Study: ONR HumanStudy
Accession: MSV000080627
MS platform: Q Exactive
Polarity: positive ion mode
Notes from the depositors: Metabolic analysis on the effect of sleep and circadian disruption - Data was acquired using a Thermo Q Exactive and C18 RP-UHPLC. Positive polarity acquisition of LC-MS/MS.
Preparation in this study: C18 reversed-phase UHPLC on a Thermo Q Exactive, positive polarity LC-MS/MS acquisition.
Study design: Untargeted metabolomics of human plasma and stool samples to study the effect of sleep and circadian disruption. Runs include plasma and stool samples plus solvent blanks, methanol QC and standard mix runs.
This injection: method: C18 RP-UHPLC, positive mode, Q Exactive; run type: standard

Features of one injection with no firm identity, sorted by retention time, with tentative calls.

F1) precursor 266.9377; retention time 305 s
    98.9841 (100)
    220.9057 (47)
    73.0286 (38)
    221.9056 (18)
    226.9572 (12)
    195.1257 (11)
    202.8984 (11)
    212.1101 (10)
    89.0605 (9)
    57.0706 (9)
Reads as inorganic or metal-containing ion. A better scan would help confirm this.

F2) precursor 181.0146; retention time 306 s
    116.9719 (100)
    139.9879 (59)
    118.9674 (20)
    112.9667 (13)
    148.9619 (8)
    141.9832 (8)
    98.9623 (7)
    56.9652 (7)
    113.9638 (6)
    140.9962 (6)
Reads as inorganic or metal-containing ion.

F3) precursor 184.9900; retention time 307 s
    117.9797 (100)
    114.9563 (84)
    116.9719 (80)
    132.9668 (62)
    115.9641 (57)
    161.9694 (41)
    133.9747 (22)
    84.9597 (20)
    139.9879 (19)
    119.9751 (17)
Reads as inorganic or metal-containing ion.
